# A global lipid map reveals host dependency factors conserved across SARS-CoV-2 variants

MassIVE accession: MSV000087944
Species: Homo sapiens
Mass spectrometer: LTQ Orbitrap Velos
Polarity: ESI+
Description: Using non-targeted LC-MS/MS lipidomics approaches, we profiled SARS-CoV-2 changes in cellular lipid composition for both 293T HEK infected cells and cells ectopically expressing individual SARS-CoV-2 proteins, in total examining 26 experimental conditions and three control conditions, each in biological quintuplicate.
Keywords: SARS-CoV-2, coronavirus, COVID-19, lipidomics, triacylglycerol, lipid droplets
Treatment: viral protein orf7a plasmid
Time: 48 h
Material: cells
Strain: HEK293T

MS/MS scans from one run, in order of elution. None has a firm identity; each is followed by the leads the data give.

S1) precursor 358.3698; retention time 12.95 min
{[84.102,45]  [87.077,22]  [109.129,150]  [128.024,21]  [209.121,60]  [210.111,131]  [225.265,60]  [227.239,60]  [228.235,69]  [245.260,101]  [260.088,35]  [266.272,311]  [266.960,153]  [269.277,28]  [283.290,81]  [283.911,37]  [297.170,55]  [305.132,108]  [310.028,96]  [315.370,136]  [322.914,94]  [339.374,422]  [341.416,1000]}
Composition C22H48NO2+; not identified further.

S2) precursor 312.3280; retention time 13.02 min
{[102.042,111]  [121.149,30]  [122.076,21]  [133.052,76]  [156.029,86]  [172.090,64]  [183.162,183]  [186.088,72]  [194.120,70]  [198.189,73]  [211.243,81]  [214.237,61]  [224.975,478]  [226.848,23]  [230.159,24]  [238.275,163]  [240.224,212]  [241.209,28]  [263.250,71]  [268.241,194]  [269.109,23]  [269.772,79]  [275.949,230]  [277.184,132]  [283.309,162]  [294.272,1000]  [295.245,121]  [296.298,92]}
Best ion formula, uncertain: C20H42NO+. Another ion of the same compound would help confirm this. Some main peaks are unassigned, so the spectrum may be mixed.

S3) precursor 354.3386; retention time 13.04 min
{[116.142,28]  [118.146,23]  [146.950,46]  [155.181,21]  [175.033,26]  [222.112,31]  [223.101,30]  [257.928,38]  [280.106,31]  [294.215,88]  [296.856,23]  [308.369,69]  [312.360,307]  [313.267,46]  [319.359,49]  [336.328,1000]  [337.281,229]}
C22H44NO2+; most likely C22H43NO2 as [M+H]+. No structure assigned. (p = 0.70).
Annotated peaks: 336.328 C22H42NO+ (loss of H2O)

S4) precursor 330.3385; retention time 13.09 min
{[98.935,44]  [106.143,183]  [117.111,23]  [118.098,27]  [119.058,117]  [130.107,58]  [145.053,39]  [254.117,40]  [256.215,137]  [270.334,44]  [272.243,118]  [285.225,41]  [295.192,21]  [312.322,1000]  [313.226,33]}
Best ion formula, uncertain: C20H44NO2+. This scan alone may not settle the call. Some main peaks are unassigned, so the spectrum may be mixed.

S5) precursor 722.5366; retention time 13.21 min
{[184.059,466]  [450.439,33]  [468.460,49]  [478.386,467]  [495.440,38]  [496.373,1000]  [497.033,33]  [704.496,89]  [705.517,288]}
Best ion formula, uncertain: C38H77NO9P+. This scan alone may not settle the call.

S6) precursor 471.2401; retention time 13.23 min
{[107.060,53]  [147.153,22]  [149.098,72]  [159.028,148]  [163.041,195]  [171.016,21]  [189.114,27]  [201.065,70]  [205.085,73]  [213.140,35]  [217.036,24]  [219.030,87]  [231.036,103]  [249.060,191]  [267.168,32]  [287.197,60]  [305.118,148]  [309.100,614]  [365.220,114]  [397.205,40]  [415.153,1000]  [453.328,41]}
Composition C27H35O7+; not identified further. This scan alone may not settle the call. Some main peaks are unassigned, so the spectrum may be mixed.

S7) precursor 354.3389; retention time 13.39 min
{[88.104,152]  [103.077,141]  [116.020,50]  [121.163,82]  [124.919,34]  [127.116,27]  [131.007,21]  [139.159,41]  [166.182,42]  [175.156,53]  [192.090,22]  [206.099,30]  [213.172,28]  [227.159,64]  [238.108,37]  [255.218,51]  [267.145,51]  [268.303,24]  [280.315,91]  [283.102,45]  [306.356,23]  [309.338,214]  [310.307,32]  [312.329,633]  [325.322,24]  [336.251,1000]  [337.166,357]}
Best ion formula, uncertain: C22H44NO2+. This scan alone may not settle the call. Some main peaks are unassigned, so the spectrum may be mixed.

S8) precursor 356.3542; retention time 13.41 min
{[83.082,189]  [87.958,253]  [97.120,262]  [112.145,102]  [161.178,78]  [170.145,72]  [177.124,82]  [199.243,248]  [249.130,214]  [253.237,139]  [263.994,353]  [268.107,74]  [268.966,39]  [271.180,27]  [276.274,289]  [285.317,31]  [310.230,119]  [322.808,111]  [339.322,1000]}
Composition C22H46NO2+; not identified further.
